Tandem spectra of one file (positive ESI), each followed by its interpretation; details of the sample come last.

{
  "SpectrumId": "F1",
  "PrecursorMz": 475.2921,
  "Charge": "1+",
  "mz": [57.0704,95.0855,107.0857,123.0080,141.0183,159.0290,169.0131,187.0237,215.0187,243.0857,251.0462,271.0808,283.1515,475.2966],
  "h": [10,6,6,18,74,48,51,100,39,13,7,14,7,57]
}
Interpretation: Small ions: 159.0290 C6H7O5+, 141.0183 C6H5O4+, 107.0857 C8H11+, 95.0855 C7H11+, 57.0704 C4H9+. RT = 7.5 min

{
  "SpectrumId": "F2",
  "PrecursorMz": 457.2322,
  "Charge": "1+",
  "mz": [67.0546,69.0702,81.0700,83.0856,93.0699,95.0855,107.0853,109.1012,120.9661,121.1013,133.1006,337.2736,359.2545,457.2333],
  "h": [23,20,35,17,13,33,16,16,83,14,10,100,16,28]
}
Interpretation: Ion formula C21H39NaO7P+; adduct and structure open. Likely class: Glycerophospholipids. RT = 6.3 min.
Fragment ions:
  m/z 457.2333 C21H39NaO7P+ (precursor)
  m/z 359.2545 C21H36NaO3+ (H3PO4 lost)
  m/z 133.1006 C10H13+
  m/z 121.1013 C9H13+
  m/z 109.1012 C8H13+
  m/z 107.0853 C8H11+
  m/z 95.0855 C7H11+
  m/z 93.0699 C7H9+
  m/z 83.0856 C6H11+
  m/z 81.0700 C6H9+
  m/z 69.0702 C5H9+
  m/z 67.0546 C5H7+

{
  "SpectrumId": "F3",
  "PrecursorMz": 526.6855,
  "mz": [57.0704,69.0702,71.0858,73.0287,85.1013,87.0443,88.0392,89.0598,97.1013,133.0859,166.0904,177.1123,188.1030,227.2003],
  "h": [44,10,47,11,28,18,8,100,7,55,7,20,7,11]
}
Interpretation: Small ions: 133.0859 C6H13O3+, 97.1013 C7H13+, 89.0598 C4H9O2+, 88.0392 C3H6NO2+, 87.0443 C4H7O2+, 85.1013 C6H13+, 73.0287 C3H5O2+, 71.0858 C5H11+, 69.0702 C5H9+, 57.0704 C4H9+. RT = 6.8 min

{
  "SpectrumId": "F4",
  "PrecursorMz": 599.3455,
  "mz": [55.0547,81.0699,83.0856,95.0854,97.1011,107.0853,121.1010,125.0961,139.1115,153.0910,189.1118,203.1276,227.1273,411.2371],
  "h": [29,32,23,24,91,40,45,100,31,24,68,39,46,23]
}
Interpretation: Tentative composition C31H51O11+. RT = 5.8 min.
Fragment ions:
  m/z 411.2371 C22H35O7+
  m/z 227.1273 C12H19O4+
  m/z 203.1276 C10H19O4+
  m/z 189.1118 C9H17O4+
  m/z 153.0910 C9H13O2+
  m/z 139.1115 C9H15O+
  m/z 125.0961 C8H13O+
  m/z 121.1010 C9H13+
  m/z 107.0853 C8H11+
  m/z 97.1011 C7H13+
  m/z 95.0854 C7H11+
  m/z 83.0856 C6H11+
  m/z 81.0699 C6H9+
  m/z 55.0547 C4H7+

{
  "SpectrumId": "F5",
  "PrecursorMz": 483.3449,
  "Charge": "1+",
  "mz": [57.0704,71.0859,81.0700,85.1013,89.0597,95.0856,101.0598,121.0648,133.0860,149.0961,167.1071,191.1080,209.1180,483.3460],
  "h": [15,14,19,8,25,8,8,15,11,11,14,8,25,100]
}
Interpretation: Tentative composition C29H48NaO4+. This ion alone may not settle the call. RT = 7.8 min.
Fragment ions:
  m/z 483.3460 C29H48NaO4+ (precursor)
  m/z 209.1180 C12H17O3+
  m/z 167.1071 C10H15O2+
  m/z 149.0961 C10H13O+
  m/z 121.0648 C8H9O+
  m/z 101.0598 C5H9O2+
  m/z 95.0856 C7H11+
  m/z 85.1013 C6H13+
  m/z 81.0700 C6H9+
  m/z 71.0859 C5H11+
  m/z 57.0704 C4H9+

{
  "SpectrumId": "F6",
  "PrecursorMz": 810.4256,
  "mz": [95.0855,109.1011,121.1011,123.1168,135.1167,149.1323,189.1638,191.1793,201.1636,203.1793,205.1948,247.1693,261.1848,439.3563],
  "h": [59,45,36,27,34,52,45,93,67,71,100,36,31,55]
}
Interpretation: Ion C41H64NO15+, likely [M+NH4]+ of C41H60O15; structure open. RT = 5.8 min.
Fragment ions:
  m/z 439.3563 C30H47O2+
  m/z 261.1848 C17H25O2+
  m/z 247.1693 C16H23O2+
  m/z 205.1948 C15H25+
  m/z 203.1793 C15H23+
  m/z 201.1636 C15H21+
  m/z 191.1793 C14H23+
  m/z 189.1638 C14H21+
  m/z 149.1323 C11H17+
  m/z 135.1167 C10H15+
  m/z 123.1168 C9H15+
  m/z 121.1011 C9H13+
  m/z 109.1011 C8H13+
  m/z 95.0855 C7H11+
Possible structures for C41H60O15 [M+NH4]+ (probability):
  Betavulgaroside II, CC1(C)CCC2(C(=O)O)CCC3(C)C(=CCC4C5(C)CCC(OC6OC(C(=O)O)C7OC(O)(C(=O)O)C(OCC(=O)O)OC7C6O)C(C)(C)C5CCC43C)C2C1 (0.19)
  CC1(C)CCC2(C(=O)OC3OC(C(=O)O)C(O)C(O)C3O)CCC3(C)C(=CCC4C5(C)CCC(OC6OC(C(=O)O)C(=O)OC6O)C(C)(C)C5CCC43C)C2C1 (in silico) (0.04)
  none of these (0.77)

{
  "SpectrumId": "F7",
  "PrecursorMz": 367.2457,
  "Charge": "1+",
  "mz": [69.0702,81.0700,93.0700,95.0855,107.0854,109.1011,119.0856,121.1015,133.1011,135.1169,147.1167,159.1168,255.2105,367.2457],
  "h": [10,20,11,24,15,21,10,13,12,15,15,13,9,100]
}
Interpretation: Tentative composition C19H36NaO5+. This ion alone may not settle the call. RT = 6.1 min.
Fragment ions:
  m/z 367.2457 C19H36NaO5+ (precursor)
  m/z 159.1168 C12H15+
  m/z 147.1167 C11H15+
  m/z 135.1169 C10H15+
  m/z 133.1011 C10H13+
  m/z 121.1015 C9H13+
  m/z 119.0856 C9H11+
  m/z 109.1011 C8H13+
  m/z 107.0854 C8H11+
  m/z 95.0855 C7H11+
  m/z 93.0700 C7H9+
  m/z 81.0700 C6H9+
  m/z 69.0702 C5H9+

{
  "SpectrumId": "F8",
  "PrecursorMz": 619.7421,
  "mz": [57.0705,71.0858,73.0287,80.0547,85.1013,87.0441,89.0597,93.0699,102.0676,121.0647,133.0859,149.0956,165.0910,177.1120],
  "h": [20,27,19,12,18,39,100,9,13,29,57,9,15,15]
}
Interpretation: Small ions: 133.0859 C6H13O3+, 121.0647 C8H9O+, 93.0699 C7H9+, 89.0597 C4H9O2+, 87.0441 C4H7O2+, 85.1013 C6H13+, 73.0287 C3H5O2+, 71.0858 C5H11+, 57.0705 C4H9+. RT = 6.6 min

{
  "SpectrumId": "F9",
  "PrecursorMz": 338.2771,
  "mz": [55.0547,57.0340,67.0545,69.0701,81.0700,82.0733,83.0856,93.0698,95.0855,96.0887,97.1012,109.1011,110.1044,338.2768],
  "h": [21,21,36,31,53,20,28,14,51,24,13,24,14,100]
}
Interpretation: Tentatively the lipid MG 18:2 (C21H38O4, [M+H-H2O]+). The selected precursor is its M+1 isotope peak. RT = 6.2 min

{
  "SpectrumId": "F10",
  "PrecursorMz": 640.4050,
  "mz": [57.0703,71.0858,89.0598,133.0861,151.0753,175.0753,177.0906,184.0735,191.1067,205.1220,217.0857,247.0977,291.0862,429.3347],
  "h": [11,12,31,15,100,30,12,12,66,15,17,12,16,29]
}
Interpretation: Tentative composition C34H58NO10+. RT = 6.9 min.
Fragment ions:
  m/z 429.3347 C28H45O3+
  m/z 291.0862 C15H15O6+
  m/z 217.0857 C13H13O3+
  m/z 205.1220 C13H17O2+
  m/z 191.1067 C12H15O2+
  m/z 184.0735 C9H12O4+•
  m/z 177.0906 C11H13O2+
  m/z 175.0753 C11H11O2+
  m/z 151.0753 C9H11O2+
  m/z 71.0858 C5H11+
  m/z 57.0703 C4H9+
Possible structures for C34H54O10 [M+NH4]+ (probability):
  Cc1c(OC2OC(C(=O)O)C(O)C(O)C2O)cc2c(c1C)OC(C)(CCCC(C)CCCC(C)CCCC(C)C(=O)O)CC2 (in silico) (0.07)
  Cc1c(O)cc2c(c1C)OC(C)(CCCC(C)CCCC(C)CCCC(C)C(=O)OC1OC(C(=O)O)C(O)C(O)C1O)CC2 (in silico) (0.03)
  none of these (0.90)

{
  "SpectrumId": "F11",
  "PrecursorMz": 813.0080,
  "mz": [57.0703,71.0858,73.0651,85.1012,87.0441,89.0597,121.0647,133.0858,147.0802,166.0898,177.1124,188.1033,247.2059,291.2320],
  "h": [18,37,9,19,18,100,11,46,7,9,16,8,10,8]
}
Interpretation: Small ions: 133.0858 C6H13O3+, 121.0647 C8H9O+, 89.0597 C4H9O2+, 87.0441 C4H7O2+, 85.1012 C6H13+, 73.0651 C4H9O+, 71.0858 C5H11+, 57.0703 C4H9+. RT = 6.6 min

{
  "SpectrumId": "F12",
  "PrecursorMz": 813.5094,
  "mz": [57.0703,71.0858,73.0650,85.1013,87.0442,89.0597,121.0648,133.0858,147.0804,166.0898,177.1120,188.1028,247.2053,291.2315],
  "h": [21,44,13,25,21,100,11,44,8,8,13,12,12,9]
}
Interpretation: Small ions: 133.0858 C6H13O3+, 121.0648 C8H9O+, 89.0597 C4H9O2+, 87.0442 C4H7O2+, 85.1013 C6H13+, 73.0650 C4H9O+, 71.0858 C5H11+, 57.0703 C4H9+. RT = 6.6 min

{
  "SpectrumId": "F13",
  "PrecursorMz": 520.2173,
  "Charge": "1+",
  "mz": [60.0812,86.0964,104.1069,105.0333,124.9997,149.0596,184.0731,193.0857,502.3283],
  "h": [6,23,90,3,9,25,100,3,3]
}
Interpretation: Candidate ion formulas, none certain: C26H34NO10+ (score 0.90, explains 87%). Small ions: 104.1069 C5H14NO+, 86.0964 C5H12N+, 60.0812 C3H10N+. RT = 6.0 min

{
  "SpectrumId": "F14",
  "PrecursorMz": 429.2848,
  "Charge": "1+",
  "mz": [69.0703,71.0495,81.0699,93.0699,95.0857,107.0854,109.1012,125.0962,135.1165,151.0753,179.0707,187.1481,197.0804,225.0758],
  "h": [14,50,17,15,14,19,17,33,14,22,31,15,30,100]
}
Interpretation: Ion C23H41O7+, likely [M+H]+ of C23H40O7; structure open. A better scan would help confirm this. RT = 7.7 min.
Fragment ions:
  m/z 225.0758 C11H13O5+
  m/z 197.0804 C10H13O4+
  m/z 187.1481 C14H19+
  m/z 179.0707 C10H11O3+
  m/z 151.0753 C9H11O2+
  m/z 135.1165 C10H15+
  m/z 125.0962 C8H13O+
  m/z 109.1012 C8H13+
  m/z 107.0854 C8H11+
  m/z 95.0857 C7H11+
  m/z 93.0699 C7H9+
  m/z 81.0699 C6H9+
  m/z 71.0495 C4H7O+
  m/z 69.0703 C5H9+

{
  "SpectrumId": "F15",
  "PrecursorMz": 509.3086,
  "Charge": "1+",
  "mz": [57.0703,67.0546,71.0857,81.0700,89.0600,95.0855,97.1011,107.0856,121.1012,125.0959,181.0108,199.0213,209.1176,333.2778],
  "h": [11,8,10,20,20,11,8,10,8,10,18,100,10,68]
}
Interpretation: Tentative composition C26H46NaO8+. This ion alone may not settle the call. RT = 7.7 min.
Fragment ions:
  m/z 333.2778 C22H37O2+
  m/z 209.1176 C12H17O3+
  m/z 199.0213 C6H8NaO6+
  m/z 181.0108 C6H6NaO5+
  m/z 125.0959 C8H13O+
  m/z 121.1012 C9H13+
  m/z 107.0856 C8H11+
  m/z 97.1011 C7H13+
  m/z 95.0855 C7H11+
  m/z 89.0600 C4H9O2+
  m/z 81.0700 C6H9+
  m/z 71.0857 C5H11+
  m/z 67.0546 C5H7+
  m/z 57.0703 C4H9+

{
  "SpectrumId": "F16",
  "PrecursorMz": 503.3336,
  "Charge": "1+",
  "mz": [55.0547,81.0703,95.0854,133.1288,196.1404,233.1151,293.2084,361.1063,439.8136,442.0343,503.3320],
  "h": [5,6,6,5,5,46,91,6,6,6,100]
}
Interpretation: Tentative composition C25H52KO7+. This ion alone may not settle the call. RT = 7.5 min

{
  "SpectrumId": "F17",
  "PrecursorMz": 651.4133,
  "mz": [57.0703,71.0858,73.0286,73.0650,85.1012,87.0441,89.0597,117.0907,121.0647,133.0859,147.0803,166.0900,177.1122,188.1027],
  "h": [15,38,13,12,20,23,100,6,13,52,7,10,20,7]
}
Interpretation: Small ions: 133.0859 C6H13O3+, 121.0647 C8H9O+, 117.0907 C6H13O2+, 89.0597 C4H9O2+, 87.0441 C4H7O2+, 85.1012 C6H13+, 73.0650 C4H9O+, 73.0286 C3H5O2+, 71.0858 C5H11+, 57.0703 C4H9+. RT = 6.5 min

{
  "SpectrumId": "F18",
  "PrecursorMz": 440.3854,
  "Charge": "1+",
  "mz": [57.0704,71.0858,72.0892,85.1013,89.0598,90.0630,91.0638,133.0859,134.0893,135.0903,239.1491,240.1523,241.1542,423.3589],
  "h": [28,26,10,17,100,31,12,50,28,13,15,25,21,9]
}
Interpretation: Tentative composition C23H52NO6+. The selected precursor is its M+2 isotope peak. RT = 7.4 min

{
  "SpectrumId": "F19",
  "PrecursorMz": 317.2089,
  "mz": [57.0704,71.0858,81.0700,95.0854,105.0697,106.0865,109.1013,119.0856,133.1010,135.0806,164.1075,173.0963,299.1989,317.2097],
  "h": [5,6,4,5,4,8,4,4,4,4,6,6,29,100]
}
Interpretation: Ion C18H30NaO3+, likely [M+Na]+ of C18H30O3; structure open. This ion alone may not settle the call. RT = 6.0 min.
Fragment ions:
  m/z 317.2097 C18H30NaO3+ (precursor)
  m/z 299.1989 C18H28NaO2+ (H2O lost)
  m/z 173.0963 C12H13O+
  m/z 135.0806 C9H11O+
  m/z 133.1010 C10H13+
  m/z 119.0856 C9H11+
  m/z 109.1013 C8H13+
  m/z 105.0697 C8H9+
  m/z 95.0854 C7H11+
  m/z 81.0700 C6H9+
  m/z 71.0858 C5H11+
  m/z 57.0704 C4H9+

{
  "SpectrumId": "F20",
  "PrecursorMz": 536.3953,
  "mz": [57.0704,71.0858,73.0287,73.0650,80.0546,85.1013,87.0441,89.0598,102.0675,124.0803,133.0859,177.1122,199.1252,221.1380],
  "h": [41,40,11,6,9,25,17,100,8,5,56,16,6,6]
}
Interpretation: Small ions: 133.0859 C6H13O3+, 89.0598 C4H9O2+, 87.0441 C4H7O2+, 85.1013 C6H13+, 73.0650 C4H9O+, 73.0287 C3H5O2+, 71.0858 C5H11+, 57.0704 C4H9+. RT = 6.8 min

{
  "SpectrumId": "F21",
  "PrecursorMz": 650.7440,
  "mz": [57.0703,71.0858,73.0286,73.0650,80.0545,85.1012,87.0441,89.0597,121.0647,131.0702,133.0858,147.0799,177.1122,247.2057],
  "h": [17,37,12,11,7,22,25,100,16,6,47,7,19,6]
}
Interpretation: Small ions: 133.0858 C6H13O3+, 131.0702 C6H11O3+, 121.0647 C8H9O+, 89.0597 C4H9O2+, 87.0441 C4H7O2+, 85.1012 C6H13+, 73.0650 C4H9O+, 73.0286 C3H5O2+, 71.0858 C5H11+, 57.0703 C4H9+. RT = 6.5 min

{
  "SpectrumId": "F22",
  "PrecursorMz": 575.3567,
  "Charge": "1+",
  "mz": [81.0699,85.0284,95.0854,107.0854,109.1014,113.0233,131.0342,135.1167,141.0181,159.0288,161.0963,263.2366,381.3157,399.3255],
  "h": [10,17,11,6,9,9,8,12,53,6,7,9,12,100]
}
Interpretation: Candidate ion formulas, none certain: C33H51O8+ (score 0.52, explains 100%). The first would be C33H50O8 as [M+H]+. If C33H51O8+: fragments: 399.3255 C27H43O2+, 381.3157 C27H41O+, 263.2366 C18H31O+, 161.0963 C11H13O+, 159.0288 C6H7O5+, 141.0181 C6H5O4+, 135.1167 C10H15+, 131.0342 C5H7O4+, 113.0233 C5H5O3+, 109.1014 C8H13+, 107.0854 C8H11+, 95.0854 C7H11+, 85.0284 C4H5O2+, 81.0699 C6H9+. Mass differences fit C6H8O6 to 399.3255. RT = 6.2 min

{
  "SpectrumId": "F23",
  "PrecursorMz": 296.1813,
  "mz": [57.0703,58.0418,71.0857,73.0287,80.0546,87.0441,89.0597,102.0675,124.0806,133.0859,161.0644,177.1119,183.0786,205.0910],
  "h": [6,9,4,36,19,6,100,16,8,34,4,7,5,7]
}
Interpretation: Small ions: 133.0859 C6H13O3+, 89.0597 C4H9O2+, 87.0441 C4H7O2+, 73.0287 C3H5O2+, 57.0703 C4H9+. RT = 7.2 min

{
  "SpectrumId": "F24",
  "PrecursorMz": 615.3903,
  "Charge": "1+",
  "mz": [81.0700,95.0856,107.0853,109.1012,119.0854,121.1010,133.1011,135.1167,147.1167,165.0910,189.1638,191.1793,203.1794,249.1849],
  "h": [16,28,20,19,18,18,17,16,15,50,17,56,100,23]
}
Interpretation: Likely Calenduloside E, CC1(C)CCC2(C(=O)O)CCC3(C)C(=CCC4C5(C)CCC(OC6OC(C(=O)O)C(O)C(O)C6O)C(C)(C)C5CCC43C)C2C1 or a close isomer (C36H56O9, [M+H-H2O]+). RT = 6.1 min.
Fragment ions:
  m/z 249.1849 C16H25O2+
  m/z 203.1794 C15H23+
  m/z 191.1793 C14H23+
  m/z 189.1638 C14H21+
  m/z 165.0910 C10H13O2+
  m/z 147.1167 C11H15+
  m/z 135.1167 C10H15+
  m/z 133.1011 C10H13+
  m/z 121.1010 C9H13+
  m/z 119.0854 C9H11+
  m/z 109.1012 C8H13+
  m/z 107.0853 C8H11+
  m/z 95.0856 C7H11+
  m/z 81.0700 C6H9+
Possible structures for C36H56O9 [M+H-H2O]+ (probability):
  Calenduloside E, CC1(C)CCC2(C(=O)O)CCC3(C)C(=CCC4C5(C)CCC(OC6OC(C(=O)O)C(O)C(O)C6O)C(C)(C)C5CCC43C)C2C1 (0.34)
  CC1(C)CCC2(C(=O)OC3OC(C(=O)O)C(O)C(O)C3O)CCC3(C)C(=CCC4C5(C)CCC(O)C(C)(C)C5CCC43C)C2C1 (in silico) (0.05)
  none of these (0.61)

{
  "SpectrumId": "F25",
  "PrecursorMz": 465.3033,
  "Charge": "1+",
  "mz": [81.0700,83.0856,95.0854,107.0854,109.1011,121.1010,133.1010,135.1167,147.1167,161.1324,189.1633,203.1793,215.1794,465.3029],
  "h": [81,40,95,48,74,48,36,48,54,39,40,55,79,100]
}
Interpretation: Candidate ion formulas, none certain: C27H45O4S+ (score 0.88, explains 100%). If C27H45O4S+: fragments: 215.1794 C16H23+, 203.1793 C15H23+, 189.1633 C14H21+, 161.1324 C12H17+, 147.1167 C11H15+, 135.1167 C10H15+, 133.1010 C10H13+, 121.1010 C9H13+, 109.1011 C8H13+, 107.0854 C8H11+, 95.0854 C7H11+, 83.0856 C6H11+, 81.0700 C6H9+. RT = 5.8 min

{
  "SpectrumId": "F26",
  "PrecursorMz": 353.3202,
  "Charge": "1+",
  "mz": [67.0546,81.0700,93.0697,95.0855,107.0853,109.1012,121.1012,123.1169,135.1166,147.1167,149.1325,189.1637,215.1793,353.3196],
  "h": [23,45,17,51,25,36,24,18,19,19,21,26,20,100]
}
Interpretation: Tentative composition C26H41+. RT = 5.7 min.
Fragment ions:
  m/z 353.3196 C26H41+ (precursor)
  m/z 215.1793 C16H23+
  m/z 189.1637 C14H21+
  m/z 149.1325 C11H17+
  m/z 147.1167 C11H15+
  m/z 135.1166 C10H15+
  m/z 123.1169 C9H15+
  m/z 121.1012 C9H13+
  m/z 109.1012 C8H13+
  m/z 107.0853 C8H11+
  m/z 95.0855 C7H11+
  m/z 93.0697 C7H9+
  m/z 81.0700 C6H9+
  m/z 67.0546 C5H7+

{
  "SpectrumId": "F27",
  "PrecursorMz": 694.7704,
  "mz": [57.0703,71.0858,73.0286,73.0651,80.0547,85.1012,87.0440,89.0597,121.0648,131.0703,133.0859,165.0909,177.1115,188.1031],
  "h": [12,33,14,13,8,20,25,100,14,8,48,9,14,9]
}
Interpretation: Small ions: 133.0859 C6H13O3+, 131.0703 C6H11O3+, 121.0648 C8H9O+, 89.0597 C4H9O2+, 87.0440 C4H7O2+, 85.1012 C6H13+, 73.0651 C4H9O+, 73.0286 C3H5O2+, 71.0858 C5H11+, 57.0703 C4H9+. RT = 6.5 min

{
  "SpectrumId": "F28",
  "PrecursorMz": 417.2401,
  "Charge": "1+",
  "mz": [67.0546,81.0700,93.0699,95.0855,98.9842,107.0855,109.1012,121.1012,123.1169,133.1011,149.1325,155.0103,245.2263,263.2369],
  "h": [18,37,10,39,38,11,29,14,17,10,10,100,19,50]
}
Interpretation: Tentative composition C21H38O6P+. RT = 6.3 min.
Fragment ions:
  m/z 263.2369 C18H31O+
  m/z 245.2263 C18H29+
  m/z 155.0103 C3H8O5P+
  m/z 149.1325 C11H17+
  m/z 133.1011 C10H13+
  m/z 123.1169 C9H15+
  m/z 121.1012 C9H13+
  m/z 109.1012 C8H13+
  m/z 107.0855 C8H11+
  m/z 98.9842 H4O4P+
  m/z 95.0855 C7H11+
  m/z 93.0699 C7H9+
  m/z 81.0700 C6H9+
  m/z 67.0546 C5H7+
Possible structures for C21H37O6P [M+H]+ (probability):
  CPA(18:2(9Z,12Z)/0:0), CCCCCC=CCC=CCCCCCCCC(=O)OCC1COP(=O)(O)O1 (0.43)
  none of these (0.57)

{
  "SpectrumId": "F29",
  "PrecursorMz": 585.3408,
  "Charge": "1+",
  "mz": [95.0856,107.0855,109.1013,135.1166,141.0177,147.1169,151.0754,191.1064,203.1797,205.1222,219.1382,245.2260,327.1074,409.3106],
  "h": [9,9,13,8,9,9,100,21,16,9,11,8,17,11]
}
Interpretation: Candidate ion formulas, none certain: C34H49O8+ (score 0.34, explains 100%). Small ions: 151.0754 C9H11O2+, 147.1169 C11H15+, 135.1166 C10H15+, 109.1013 C8H13+, 107.0855 C8H11+, 95.0856 C7H11+. RT = 6.3 min

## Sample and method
Source given for the study: environmental samples
MS platform: Q Exactive
Method: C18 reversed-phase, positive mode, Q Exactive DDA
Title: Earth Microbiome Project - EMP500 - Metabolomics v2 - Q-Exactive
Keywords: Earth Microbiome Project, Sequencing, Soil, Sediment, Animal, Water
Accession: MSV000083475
